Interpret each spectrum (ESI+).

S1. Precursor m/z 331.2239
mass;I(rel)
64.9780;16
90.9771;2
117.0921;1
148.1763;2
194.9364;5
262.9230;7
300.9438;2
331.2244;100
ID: Ion formula probably C19H32NaO3+. This ion alone may not settle the call. RT = 519 s Collision energy 40.

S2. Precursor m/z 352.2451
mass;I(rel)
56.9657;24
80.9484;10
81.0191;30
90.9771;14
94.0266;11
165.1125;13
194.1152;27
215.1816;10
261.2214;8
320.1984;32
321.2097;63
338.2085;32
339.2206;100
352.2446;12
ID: Ion formula probably C18H35NNaO4+. This ion alone may not settle the call. Much of the strong signal is not assigned to this ion. RT = 516 s Collision energy 40.

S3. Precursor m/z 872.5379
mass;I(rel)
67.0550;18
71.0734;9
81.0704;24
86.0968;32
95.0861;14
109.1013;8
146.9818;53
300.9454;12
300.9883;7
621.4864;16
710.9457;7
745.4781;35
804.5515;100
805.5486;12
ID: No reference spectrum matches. No confident formula. Small ions: 109.1013 C8H13+, 95.0861 C7H11+, 86.0968 C5H12N+, 81.0704 C6H9+, 67.0550 C5H7+. Possible markers: 86.0968 (leucine or isoleucine immonium). RT = 518 s Collision energy 40.

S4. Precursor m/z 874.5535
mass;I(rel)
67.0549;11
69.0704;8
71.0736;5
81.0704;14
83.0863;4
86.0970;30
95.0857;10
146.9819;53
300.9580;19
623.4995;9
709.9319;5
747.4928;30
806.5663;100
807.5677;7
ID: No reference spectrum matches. No confident formula. Small ions: 95.0857 C7H11+, 86.0970 C5H12N+, 81.0704 C6H9+, 69.0704 C5H9+, 67.0549 C5H7+. Possible markers: 86.0970 (leucine or isoleucine immonium). RT = 516 s Collision energy 40.

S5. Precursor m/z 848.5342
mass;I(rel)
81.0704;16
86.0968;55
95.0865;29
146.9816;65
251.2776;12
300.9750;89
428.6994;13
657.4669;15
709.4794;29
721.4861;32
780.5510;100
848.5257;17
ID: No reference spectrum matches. No confident formula. Small ions: 95.0865 C7H11+, 86.0968 C5H12N+, 81.0704 C6H9+. Possible markers: 86.0968 (leucine or isoleucine immonium). RT = 521 s Collision energy 40.

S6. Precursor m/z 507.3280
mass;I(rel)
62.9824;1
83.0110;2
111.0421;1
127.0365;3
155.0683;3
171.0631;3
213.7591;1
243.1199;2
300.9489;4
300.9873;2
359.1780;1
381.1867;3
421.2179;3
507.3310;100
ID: The ion is C27H48NaO7+. A better scan would help confirm this. The spectrum may be mixed. RT = 518 s Collision energy 40.

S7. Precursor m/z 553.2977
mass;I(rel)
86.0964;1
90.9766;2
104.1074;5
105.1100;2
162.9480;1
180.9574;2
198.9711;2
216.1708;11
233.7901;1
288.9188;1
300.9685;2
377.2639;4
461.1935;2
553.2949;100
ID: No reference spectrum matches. No confident formula. Small ions: 104.1074 C5H14NO+, 86.0964 C5H12N+. Possible markers: 104.1074 (choline). RT = 519 s Collision energy 40.

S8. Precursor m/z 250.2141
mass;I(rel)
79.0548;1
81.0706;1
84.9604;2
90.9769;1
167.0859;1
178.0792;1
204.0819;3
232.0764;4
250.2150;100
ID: The ion is C14H29NNaO+. This ion alone may not settle the call. RT = 514 s Collision energy 40.

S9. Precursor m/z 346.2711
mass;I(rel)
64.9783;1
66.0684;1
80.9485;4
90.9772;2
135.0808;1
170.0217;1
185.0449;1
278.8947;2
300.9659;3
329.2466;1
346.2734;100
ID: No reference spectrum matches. No confident formula. Losses from the precursor: NH3 to 329.2466. Small ions: 135.0808 C9H11O+. RT = 515 s Collision energy 40.

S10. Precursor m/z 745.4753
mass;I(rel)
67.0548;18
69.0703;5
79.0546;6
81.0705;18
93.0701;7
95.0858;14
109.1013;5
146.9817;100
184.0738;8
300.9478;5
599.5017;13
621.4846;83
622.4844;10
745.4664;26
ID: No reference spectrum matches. No confident formula. Small ions: 109.1013 C8H13+, 95.0858 C7H11+, 93.0701 C7H9+, 81.0705 C6H9+, 79.0546 C6H7+, 69.0703 C5H9+, 67.0548 C5H7+. RT = 520 s Collision energy 40.

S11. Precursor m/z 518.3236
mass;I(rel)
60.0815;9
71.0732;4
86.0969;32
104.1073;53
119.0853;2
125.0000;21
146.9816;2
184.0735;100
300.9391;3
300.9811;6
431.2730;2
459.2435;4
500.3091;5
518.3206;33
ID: Ion C26H49NO7P+, likely [M+H]+ of C26H48NO7P; structure open. Class: Glycerophospholipids. Confidence 0.89. RT = 515 s Collision energy 40.
Fragment ions: 518.3206 = precursor; 184.0735 = C5H15NO4P+; 125.0000 = C2H6O4P+; 104.1073 = C5H14NO+; 86.0969 = C5H12N+; 60.0815 = C3H10N+

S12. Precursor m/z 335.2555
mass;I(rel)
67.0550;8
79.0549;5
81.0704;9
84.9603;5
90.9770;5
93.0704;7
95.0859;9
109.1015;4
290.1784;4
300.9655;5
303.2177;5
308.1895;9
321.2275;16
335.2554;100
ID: The ion is C19H36NaO3+. This ion alone may not settle the call. Confidence 0.98. RT = 518 s Collision energy 40.
Fragment ions: 335.2554 = precursor; 109.1015 = C8H13+; 95.0859 = C7H11+; 93.0704 = C7H9+; 81.0704 = C6H9+; 79.0549 = C6H7+; 67.0550 = C5H7+

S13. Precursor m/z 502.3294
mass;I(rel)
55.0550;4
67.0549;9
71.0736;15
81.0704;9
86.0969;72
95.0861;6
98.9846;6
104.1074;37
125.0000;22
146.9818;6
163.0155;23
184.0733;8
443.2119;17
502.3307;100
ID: Ion formula probably C26H49NO6P+. Confidence 0.71. The spectrum may be mixed. RT = 516 s Collision energy 40.
Fragment ions: 502.3307 = precursor; 184.0733 = C5H15NO4P+; 163.0155 = C5H8O4P+; 125.0000 = C2H6O4P+; 104.1074 = C5H14NO+; 98.9846 = H4O4P+; 95.0861 = C7H11+; 86.0969 = C5H12N+; 81.0704 = C6H9+; 67.0549 = C5H7+; 55.0550 = C4H7+

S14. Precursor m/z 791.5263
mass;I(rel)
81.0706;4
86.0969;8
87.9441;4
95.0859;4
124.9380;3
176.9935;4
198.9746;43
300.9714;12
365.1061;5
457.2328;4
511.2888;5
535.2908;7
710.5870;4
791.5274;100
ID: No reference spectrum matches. No confident formula. Small ions: 95.0859 C7H11+, 86.0969 C5H12N+, 81.0706 C6H9+. Possible markers: 86.0969 (leucine or isoleucine immonium). RT = 517 s Collision energy 40.

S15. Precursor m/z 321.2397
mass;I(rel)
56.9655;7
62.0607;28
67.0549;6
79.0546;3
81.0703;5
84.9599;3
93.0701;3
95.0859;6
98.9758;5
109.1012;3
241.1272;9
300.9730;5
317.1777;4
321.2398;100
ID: The ion is C18H34NaO3+. May be an in-source fragment. RT = 518 s Collision energy 40.

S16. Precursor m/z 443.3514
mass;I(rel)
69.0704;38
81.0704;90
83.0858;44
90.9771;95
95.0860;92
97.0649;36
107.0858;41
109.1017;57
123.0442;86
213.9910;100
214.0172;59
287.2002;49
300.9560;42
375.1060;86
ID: Ion C29H47O3+, likely [M+H]+ of C29H46O3; structure open. Confidence 0.79. RT = 516 s Collision energy 40.
Fragment ions: 287.2002 = C19H27O2+ (C10H20O lost); 123.0442 = C7H7O2+; 109.1017 = C8H13+; 107.0858 = C8H11+; 97.0649 = C6H9O+; 95.0860 = C7H11+; 83.0858 = C6H11+; 81.0704 = C6H9+; 69.0704 = C5H9+

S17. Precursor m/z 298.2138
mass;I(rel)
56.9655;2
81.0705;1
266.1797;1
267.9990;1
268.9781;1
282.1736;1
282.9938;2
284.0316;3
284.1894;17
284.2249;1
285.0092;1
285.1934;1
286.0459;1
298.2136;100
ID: The ion is C18H29NNaO+. This ion alone may not settle the call. RT = 521 s Collision energy 40.

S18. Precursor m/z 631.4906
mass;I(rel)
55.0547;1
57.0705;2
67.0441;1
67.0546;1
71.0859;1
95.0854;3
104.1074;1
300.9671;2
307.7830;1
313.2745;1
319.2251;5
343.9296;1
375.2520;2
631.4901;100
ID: Ion formula probably C37H68NaO6+. RT = 517 s Collision energy 40.
Fragment ions: 631.4901 = precursor; 375.2520 = C21H36NaO4+; 319.2251 = C18H32NaO3+; 313.2745 = C19H37O3+; 95.0854 = C7H11+; 71.0859 = C5H11+; 67.0546 = C5H7+; 57.0705 = C4H9+; 55.0547 = C4H7+

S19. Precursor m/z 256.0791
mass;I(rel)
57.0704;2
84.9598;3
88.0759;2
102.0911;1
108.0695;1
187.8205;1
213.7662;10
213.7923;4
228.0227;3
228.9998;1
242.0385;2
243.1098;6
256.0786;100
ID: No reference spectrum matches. No confident formula. Small ions: 88.0759 C4H10NO+, 57.0704 C4H9+. RT = 516 s Collision energy 40.

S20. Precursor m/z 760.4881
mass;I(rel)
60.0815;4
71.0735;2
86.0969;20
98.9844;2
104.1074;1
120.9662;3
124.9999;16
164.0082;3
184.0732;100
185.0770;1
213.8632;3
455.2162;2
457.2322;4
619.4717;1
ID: Ion formula probably C41H72NNaO8P+. A better scan would help confirm this. Confidence 0.85. The spectrum may be mixed. RT = 517 s Collision energy 40.
Fragment ions: 457.2322 = C21H39NaO7P+; 86.0969 = C5H12N+

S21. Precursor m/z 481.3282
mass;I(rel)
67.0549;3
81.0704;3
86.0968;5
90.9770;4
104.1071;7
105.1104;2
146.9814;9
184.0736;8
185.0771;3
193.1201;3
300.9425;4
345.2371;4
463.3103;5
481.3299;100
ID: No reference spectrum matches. No confident formula. Small ions: 104.1071 C5H14NO+, 86.0968 C5H12N+, 81.0704 C6H9+, 67.0549 C5H7+. Possible markers: 104.1071 (choline). RT = 515 s Collision energy 40.

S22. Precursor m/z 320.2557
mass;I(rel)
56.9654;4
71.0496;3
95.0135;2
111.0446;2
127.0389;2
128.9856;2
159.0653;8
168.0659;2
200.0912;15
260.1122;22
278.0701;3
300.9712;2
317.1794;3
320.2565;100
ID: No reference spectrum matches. No confident formula. Small ions: 111.0446 C6H7O2+, 95.0135 C5H3O2+, 71.0496 C4H7O+. RT = 520 s Collision energy 40.

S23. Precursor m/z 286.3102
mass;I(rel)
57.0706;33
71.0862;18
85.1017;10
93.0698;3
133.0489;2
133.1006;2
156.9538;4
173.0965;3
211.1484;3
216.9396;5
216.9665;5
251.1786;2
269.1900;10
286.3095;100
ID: Ion formula probably C18H40NO+. The call may need more than this one scan. Confidence 0.82. RT = 515 s Collision energy 40.
Fragment ions: 286.3095 = precursor; 85.1017 = C6H13+; 71.0862 = C5H11+; 57.0706 = C4H9+

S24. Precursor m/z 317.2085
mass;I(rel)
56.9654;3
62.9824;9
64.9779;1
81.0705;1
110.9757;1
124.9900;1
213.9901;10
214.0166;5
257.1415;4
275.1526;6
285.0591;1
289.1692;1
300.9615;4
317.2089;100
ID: The ion is C18H30NaO3+. This ion alone may not settle the call. RT = 514 s Collision energy 40.

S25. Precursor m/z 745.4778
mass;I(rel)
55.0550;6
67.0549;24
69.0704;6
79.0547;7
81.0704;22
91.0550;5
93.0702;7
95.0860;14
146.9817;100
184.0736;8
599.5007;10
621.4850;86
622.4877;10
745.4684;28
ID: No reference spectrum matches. Tentative formulas, best first: C41H71NaO8P+ (97% of fragment height). Small ions: 95.0860 C7H11+, 93.0702 C7H9+, 81.0704 C6H9+, 79.0547 C6H7+, 69.0704 C5H9+, 67.0549 C5H7+, 55.0550 C4H7+. RT = 520 s Collision energy 40.

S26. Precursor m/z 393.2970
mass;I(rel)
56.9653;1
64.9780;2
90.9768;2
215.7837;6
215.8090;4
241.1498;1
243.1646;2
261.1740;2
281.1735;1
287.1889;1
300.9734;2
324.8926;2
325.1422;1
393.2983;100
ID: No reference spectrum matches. No confident formula. RT = 514 s Collision energy 40.

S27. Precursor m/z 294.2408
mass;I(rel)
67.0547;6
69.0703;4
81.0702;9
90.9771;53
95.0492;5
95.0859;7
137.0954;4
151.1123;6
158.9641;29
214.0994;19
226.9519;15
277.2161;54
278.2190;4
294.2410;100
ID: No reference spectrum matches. No confident formula. Losses from the precursor: NH3 to 277.2161. Small ions: 81.0702 C6H9+, 69.0703 C5H9+, 67.0547 C5H7+. RT = 515 s Collision energy 40.

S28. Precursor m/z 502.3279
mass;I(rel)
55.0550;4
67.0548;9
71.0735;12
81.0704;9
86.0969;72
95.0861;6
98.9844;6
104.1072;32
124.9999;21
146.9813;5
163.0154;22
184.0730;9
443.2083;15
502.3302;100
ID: Ion formula probably C26H49NO6P+. Confidence 0.71. RT = 517 s Collision energy 40.
Fragment ions: 502.3302 = precursor; 184.0730 = C5H15NO4P+; 163.0154 = C5H8O4P+; 124.9999 = C2H6O4P+; 104.1072 = C5H14NO+; 98.9844 = H4O4P+; 95.0861 = C7H11+; 86.0969 = C5H12N+; 81.0704 = C6H9+; 67.0548 = C5H7+; 55.0550 = C4H7+

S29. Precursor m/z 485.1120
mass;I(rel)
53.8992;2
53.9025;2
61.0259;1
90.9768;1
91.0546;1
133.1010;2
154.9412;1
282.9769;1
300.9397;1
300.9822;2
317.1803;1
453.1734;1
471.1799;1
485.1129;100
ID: Ion formula probably C23H21F3N2NaO3S+. This ion alone may not settle the call. RT = 517 s Collision energy 40.

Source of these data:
Source: Triticum aestivum
Mass spectrometer: Thermo Q Exactive HF-X Orbitrap
Method: positive polarity, C18
Extract: 80% methanol
Strain: Zhengmai 7698
Material: grain
Run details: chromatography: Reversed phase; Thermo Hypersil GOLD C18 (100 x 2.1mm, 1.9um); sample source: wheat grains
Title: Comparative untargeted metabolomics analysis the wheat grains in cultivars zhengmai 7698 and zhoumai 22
